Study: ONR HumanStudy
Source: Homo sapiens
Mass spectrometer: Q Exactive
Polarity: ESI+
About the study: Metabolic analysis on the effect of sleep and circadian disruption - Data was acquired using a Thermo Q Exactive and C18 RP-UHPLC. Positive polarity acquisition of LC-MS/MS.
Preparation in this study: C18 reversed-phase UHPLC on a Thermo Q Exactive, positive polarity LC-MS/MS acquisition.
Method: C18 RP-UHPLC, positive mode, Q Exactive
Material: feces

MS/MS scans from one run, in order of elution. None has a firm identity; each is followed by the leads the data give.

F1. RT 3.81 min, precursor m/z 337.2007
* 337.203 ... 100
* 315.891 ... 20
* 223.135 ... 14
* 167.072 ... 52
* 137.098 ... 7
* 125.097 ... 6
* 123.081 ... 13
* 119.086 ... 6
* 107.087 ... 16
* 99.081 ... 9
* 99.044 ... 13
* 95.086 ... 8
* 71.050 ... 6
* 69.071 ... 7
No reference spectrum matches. No formula scored well. By mass alone: 125.097 C8H13O+, 119.086 C9H11+, 107.087 C8H11+, 95.086 C7H11+, 69.071 C5H9+.

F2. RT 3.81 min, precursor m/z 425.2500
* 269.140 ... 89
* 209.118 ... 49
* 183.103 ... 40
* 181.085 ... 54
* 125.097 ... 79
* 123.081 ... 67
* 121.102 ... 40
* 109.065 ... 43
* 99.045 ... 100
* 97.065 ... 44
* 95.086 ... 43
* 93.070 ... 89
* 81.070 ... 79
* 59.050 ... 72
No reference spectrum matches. Ranked ion formulas (unconfirmed): C21H38NaO7+ (92% of fragment height). By mass alone: 125.097 C8H13O+, 121.102 C9H13+, 95.086 C7H11+, 93.070 C7H9+, 81.070 C6H9+, 59.050 C3H7O+.

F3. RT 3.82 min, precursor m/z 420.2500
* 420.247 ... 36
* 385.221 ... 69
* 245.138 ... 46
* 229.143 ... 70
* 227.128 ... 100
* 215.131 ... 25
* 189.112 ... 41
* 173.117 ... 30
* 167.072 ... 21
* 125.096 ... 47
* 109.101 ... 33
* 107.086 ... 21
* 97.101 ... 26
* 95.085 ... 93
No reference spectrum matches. No formula scored well. By mass alone: 109.101 C8H13+, 107.086 C8H11+, 97.101 C7H13+, 95.085 C7H11+.

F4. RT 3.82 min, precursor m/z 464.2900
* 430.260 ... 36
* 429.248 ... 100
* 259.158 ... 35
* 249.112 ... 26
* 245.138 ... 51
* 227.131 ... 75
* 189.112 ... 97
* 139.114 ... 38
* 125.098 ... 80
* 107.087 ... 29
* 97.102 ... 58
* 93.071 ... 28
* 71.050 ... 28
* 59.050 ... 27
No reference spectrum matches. No formula scored well. By mass alone: 107.087 C8H11+, 97.102 C7H13+, 93.071 C7H9+, 59.050 C3H7O+.

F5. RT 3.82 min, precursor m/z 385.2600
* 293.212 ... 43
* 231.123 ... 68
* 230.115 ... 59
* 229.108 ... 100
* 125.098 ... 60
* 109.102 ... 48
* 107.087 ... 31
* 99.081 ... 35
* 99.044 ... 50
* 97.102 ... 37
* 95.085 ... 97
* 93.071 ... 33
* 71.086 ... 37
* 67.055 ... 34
Tentative composition C21H37O6+. Another ion of the same compound would help confirm this.
Fragment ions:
67.055 C5H7+
71.086 C5H11+
93.071 C7H9+
95.085 C7H11+
97.102 C7H13+
99.044 C5H7O2+
99.081 C6H11O+
107.087 C8H11+
109.102 C8H13+
229.108 C11H17O5+ loss of C10H20O
231.123 C11H19O5+ loss of C10H18O
293.212 C18H29O3+ loss of C3H8O3

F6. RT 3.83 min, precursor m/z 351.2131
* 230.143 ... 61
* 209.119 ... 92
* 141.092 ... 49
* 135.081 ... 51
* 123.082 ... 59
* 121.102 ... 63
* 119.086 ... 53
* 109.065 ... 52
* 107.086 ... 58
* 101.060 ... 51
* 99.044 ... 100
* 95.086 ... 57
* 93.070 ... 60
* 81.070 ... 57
Composition C20H31O5+; not identified further. This scan alone may not settle the call.
Fragment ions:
81.070 C6H9+
93.070 C7H9+
95.086 C7H11+
99.044 C5H7O2+
101.060 C5H9O2+
107.086 C8H11+
109.065 C7H9O+
119.086 C9H11+
121.102 C9H13+
123.082 C8H11O+
135.081 C9H11O+
141.092 C8H13O2+
209.119 C12H17O3+ loss of C8H14O2

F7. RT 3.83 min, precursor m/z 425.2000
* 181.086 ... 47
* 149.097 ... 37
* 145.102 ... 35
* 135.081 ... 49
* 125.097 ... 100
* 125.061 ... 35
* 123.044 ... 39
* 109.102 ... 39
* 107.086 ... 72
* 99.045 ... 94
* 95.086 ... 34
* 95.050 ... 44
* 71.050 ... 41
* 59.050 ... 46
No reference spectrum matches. No formula scored well. By mass alone: 149.097 C10H13O+, 135.081 C9H11O+, 125.061 C7H9O2+, 109.102 C8H13+, 107.086 C8H11+, 99.045 C5H7O2+, 95.086 C7H11+, 59.050 C3H7O+.

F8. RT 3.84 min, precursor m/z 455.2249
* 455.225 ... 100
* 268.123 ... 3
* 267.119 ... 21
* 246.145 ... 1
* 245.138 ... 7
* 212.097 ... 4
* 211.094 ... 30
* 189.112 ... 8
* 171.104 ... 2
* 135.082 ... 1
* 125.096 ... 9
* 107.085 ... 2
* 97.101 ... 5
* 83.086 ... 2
Tentative composition C21H36NaO9+.
Fragment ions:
83.086 C6H11+
97.101 C7H13+
107.085 C8H11+
125.096 C8H13O+
189.112 C9H17O4+
211.094 C9H16NaO4+
267.119 C12H20NaO5+ loss of C9H16O4
455.225 precursor

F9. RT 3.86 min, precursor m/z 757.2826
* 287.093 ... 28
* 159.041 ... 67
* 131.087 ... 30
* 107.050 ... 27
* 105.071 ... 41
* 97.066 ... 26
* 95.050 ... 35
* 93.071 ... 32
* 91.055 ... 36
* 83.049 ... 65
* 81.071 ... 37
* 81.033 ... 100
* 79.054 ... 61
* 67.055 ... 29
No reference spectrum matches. No formula scored well. By mass alone: 107.050 C7H7O+, 105.071 C8H9+, 95.050 C6H7O+, 93.071 C7H9+, 91.055 C7H7+, 81.071 C6H9+, 79.054 C6H7+, 67.055 C5H7+. Commonly read as 91.055 (benzyl or tropylium), though other structures fit.

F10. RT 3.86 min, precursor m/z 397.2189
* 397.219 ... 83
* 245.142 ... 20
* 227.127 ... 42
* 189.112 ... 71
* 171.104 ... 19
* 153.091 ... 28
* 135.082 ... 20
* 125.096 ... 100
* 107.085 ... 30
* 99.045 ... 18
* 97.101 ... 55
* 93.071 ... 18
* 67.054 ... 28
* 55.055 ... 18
Tentative composition C19H34NaO7+. Another ion of the same compound would help confirm this.
Fragment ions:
55.055 C4H7+
67.054 C5H7+
93.071 C7H9+
97.101 C7H13+
99.045 C5H7O2+
107.085 C8H11+
125.096 C8H13O+
153.091 C9H13O2+
189.112 C9H17O4+
227.127 C12H19O4+ loss of C7H15NaO3
397.219 precursor

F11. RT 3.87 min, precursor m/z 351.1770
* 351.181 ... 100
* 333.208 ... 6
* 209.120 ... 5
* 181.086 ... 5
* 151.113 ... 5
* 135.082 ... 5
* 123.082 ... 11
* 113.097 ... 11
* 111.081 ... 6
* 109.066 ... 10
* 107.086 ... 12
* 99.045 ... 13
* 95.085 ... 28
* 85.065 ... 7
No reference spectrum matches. Ranked ion formulas (unconfirmed): C19H27O6+ (87% of fragment height). By mass alone: 151.113 C10H15O+, 123.082 C8H11O+, 113.097 C7H13O+, 111.081 C7H11O+, 109.066 C7H9O+, 107.086 C8H11+, 95.085 C7H11+.

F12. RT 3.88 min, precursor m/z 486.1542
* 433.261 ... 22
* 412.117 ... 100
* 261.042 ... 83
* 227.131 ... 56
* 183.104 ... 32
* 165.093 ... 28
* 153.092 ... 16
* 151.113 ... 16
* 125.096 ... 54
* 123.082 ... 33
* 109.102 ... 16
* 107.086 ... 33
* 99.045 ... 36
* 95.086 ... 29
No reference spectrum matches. No formula scored well. By mass alone: 123.082 C8H11O+, 109.102 C8H13+, 107.086 C8H11+, 99.045 C5H7O2+, 95.086 C7H11+.

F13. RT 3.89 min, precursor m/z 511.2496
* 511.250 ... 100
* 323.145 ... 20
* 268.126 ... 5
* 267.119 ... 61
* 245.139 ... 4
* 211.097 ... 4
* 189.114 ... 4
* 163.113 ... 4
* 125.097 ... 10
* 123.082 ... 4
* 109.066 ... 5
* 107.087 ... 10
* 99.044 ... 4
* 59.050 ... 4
Tentative composition C24H40NaO10+.
Fragment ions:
59.050 C3H7O+
99.044 C5H7O2+
107.087 C8H11+
109.066 C7H9O+
123.082 C8H11O+
125.097 C8H13O+
211.097 C11H15O4+
245.139 C12H21O5+
267.119 C12H20NaO5+
323.145 C15H24NaO6+ loss of C9H16O4
511.250 precursor

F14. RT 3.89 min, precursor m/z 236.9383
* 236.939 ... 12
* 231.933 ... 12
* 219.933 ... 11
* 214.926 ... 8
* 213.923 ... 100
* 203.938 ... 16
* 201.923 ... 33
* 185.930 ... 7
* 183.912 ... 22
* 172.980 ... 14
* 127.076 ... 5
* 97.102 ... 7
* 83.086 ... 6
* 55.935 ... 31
Reads as inorganic or metal-containing ion.

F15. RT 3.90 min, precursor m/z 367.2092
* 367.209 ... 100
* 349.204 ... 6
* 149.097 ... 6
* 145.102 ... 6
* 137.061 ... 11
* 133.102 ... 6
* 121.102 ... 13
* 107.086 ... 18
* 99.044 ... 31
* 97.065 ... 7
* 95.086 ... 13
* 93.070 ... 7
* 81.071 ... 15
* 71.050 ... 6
Likely formula C20H30O6 ([M+H]+, ion C20H31O6+). This scan alone may not settle the call.
Fragment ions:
71.050 C4H7O+
81.071 C6H9+
93.070 C7H9+
95.086 C7H11+
97.065 C6H9O+
99.044 C5H7O2+
107.086 C8H11+
121.102 C9H13+
133.102 C10H13+
137.061 C8H9O2+
145.102 C11H13+
149.097 C10H13O+
367.209 precursor

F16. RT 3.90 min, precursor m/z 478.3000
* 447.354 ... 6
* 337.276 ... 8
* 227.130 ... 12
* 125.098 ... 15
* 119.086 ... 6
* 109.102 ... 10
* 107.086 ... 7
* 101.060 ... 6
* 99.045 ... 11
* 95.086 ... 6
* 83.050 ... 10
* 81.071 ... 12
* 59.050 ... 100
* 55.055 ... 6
Likely formula C23H40O9 ([M+NH4]+, ion C23H44NO9+).
Fragment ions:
55.055 C4H7+
59.050 C3H7O+
81.071 C6H9+
83.050 C5H7O+
95.086 C7H11+
99.045 C5H7O2+
101.060 C5H9O2+
107.086 C8H11+
109.102 C8H13+
119.086 C9H11+
337.276 C21H37O3+ loss of C2H7NO6

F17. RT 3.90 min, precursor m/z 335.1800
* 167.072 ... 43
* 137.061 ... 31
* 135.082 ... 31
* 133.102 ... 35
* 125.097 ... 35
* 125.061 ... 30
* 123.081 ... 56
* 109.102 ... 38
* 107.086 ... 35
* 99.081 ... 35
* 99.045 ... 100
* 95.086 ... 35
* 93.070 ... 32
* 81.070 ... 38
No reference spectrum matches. Ranked ion formulas (unconfirmed): C14H27N2O7+ (100% of fragment height). By mass alone: 125.061 C7H9O2+, 123.081 C8H11O+, 109.102 C8H13+, 107.086 C8H11+, 99.045 C5H7O2+, 95.086 C7H11+, 93.070 C7H9+, 81.070 C6H9+.

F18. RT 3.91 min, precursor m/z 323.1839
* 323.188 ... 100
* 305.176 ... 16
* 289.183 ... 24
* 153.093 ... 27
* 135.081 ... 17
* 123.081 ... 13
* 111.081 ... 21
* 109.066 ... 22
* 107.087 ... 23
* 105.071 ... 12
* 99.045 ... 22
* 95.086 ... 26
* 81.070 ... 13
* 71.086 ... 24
Tentative composition C18H27O5+. This scan alone may not settle the call.
Fragment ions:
71.086 C5H11+
81.070 C6H9+
95.086 C7H11+
99.045 C5H7O2+
105.071 C8H9+
107.087 C8H11+
109.066 C7H9O+
111.081 C7H11O+
123.081 C8H11O+
135.081 C9H11O+ loss of C9H16O4
305.176 C18H25O4+ loss of H2O
323.188 precursor

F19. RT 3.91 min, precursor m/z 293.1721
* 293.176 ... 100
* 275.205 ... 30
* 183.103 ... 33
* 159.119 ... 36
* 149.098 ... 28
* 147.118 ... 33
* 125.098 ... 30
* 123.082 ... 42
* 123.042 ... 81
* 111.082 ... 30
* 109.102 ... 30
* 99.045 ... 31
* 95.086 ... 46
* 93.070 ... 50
Tentative composition C17H25O4+. This scan alone may not settle the call.
Fragment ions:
93.070 C7H9+
95.086 C7H11+ loss of C10H14O4
99.045 C5H7O2+ loss of C12H18O2
109.102 C8H13+ loss of C9H12O4
111.082 C7H11O+ loss of C10H14O3
123.082 C8H11O+ loss of C9H14O3
183.103 C10H15O3+ loss of C7H10O
293.176 precursor

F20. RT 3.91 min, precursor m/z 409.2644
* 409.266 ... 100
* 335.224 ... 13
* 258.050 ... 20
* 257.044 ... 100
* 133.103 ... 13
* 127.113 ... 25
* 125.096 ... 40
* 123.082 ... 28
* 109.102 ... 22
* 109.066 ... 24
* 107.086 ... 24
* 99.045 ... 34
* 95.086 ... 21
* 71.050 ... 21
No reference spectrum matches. No formula scored well. By mass alone: 123.082 C8H11O+, 109.102 C8H13+, 109.066 C7H9O+, 107.086 C8H11+, 99.045 C5H7O2+, 95.086 C7H11+.

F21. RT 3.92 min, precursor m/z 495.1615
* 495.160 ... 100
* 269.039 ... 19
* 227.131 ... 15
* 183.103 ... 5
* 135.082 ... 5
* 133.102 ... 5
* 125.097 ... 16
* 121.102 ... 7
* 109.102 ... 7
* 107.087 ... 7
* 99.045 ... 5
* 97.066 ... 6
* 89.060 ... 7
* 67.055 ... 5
Tentative composition C25H28NaO9+. Another ion of the same compound would help confirm this.
Fragment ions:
67.055 C5H7+
89.060 C4H9O2+
97.066 C6H9O+
99.045 C5H7O2+
107.087 C8H11+
109.102 C8H13+
121.102 C9H13+
125.097 C8H13O+
133.102 C10H13+
183.103 C10H15O3+
495.160 precursor

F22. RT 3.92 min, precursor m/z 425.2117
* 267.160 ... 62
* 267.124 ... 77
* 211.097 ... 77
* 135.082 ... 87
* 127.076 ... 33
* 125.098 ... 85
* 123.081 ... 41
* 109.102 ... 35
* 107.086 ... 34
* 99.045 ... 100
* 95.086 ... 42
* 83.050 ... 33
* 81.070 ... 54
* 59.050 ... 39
Tentative composition C20H34NaO8+. Another ion of the same compound would help confirm this.
Fragment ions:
59.050 C3H7O+
81.070 C6H9+
83.050 C5H7O+
95.086 C7H11+
99.045 C5H7O2+
107.086 C8H11+
109.102 C8H13+
123.081 C8H11O+
127.076 C7H11O2+
211.097 C11H15O4+
267.124 C14H19O5+ loss of C6H15NaO3
267.160 C15H23O4+ loss of C5H11NaO4

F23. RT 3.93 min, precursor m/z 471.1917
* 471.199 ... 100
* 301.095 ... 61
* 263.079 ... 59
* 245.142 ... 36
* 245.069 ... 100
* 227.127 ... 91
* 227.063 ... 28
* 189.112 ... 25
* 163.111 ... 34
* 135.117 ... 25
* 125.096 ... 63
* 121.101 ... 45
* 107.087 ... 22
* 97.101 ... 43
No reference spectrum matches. No formula scored well. By mass alone: 135.117 C10H15+, 121.101 C9H13+, 107.087 C8H11+, 97.101 C7H13+.

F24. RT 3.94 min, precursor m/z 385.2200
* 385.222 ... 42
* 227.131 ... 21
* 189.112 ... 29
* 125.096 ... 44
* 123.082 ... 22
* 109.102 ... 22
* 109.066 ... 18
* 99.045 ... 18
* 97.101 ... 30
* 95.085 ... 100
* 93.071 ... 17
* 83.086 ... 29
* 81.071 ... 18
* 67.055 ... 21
Tentative composition C20H33O7+. Another ion of the same compound would help confirm this.
Fragment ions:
67.055 C5H7+
81.071 C6H9+
83.086 C6H11+
93.071 C7H9+
95.085 C7H11+
97.101 C7H13+
99.045 C5H7O2+
109.066 C7H9O+
109.102 C8H13+
125.096 C8H13O+
189.112 C9H17O4+ loss of C11H16O3
385.222 precursor

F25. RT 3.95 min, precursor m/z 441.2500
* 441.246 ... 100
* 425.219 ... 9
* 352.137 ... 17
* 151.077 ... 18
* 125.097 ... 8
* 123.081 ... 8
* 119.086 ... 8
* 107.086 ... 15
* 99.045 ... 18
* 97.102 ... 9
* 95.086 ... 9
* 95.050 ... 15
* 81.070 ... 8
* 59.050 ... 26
Tentative composition C23H37O8+. May be an in-source fragment.
Fragment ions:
59.050 C3H7O+
81.070 C6H9+
95.050 C6H7O+
95.086 C7H11+
97.102 C7H13+
99.045 C5H7O2+
107.086 C8H11+
119.086 C9H11+
123.081 C8H11O+
125.097 C8H13O+
425.219 C22H33O8+ loss of CH4
441.246 precursor

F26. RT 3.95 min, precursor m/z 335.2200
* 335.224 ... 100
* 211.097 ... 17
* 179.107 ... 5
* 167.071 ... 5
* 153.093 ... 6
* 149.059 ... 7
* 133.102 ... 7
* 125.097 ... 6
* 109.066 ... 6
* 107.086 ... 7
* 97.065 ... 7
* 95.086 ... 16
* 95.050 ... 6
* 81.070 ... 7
Likely formula C20H30O4 ([M+H]+, ion C20H31O4+).
Fragment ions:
81.070 C6H9+
95.050 C6H7O+
95.086 C7H11+
97.065 C6H9O+
107.086 C8H11+
109.066 C7H9O+
125.097 C8H13O+
133.102 C10H13+
149.059 C9H9O2+ loss of C11H22O2
167.071 C9H11O3+ loss of C11H20O
179.107 C11H15O2+ loss of C9H16O2
211.097 C11H15O4+ loss of C9H16
335.224 precursor

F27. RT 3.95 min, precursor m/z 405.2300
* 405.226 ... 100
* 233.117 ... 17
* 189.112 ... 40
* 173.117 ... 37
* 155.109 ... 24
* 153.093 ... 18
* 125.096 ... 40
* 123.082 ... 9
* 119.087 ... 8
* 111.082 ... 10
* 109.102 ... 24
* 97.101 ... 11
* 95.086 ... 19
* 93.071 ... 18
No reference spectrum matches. No formula scored well. By mass alone: 123.082 C8H11O+, 111.082 C7H11O+, 109.102 C8H13+, 97.101 C7H13+, 95.086 C7H11+, 93.071 C7H9+.

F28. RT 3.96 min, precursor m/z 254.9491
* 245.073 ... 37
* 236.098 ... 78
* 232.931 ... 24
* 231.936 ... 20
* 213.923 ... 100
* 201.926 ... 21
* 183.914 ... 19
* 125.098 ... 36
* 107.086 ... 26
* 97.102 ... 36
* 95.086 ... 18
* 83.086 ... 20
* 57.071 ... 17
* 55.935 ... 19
Reads as inorganic or metal-containing ion. This scan alone may not settle the call.

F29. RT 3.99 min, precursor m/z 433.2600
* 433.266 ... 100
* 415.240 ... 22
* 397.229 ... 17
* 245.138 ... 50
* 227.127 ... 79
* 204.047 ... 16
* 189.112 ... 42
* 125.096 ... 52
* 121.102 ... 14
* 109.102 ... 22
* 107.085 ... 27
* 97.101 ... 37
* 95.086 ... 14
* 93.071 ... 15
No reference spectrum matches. Ranked ion formulas (unconfirmed): C25H37O6+ (82% of fragment height); C26H33N4O2+ (82% of fragment height); C22H41O6S+ (87% of fragment height). By mass alone: 121.102 C9H13+, 109.102 C8H13+, 107.085 C8H11+, 97.101 C7H13+, 95.086 C7H11+, 93.071 C7H9+.
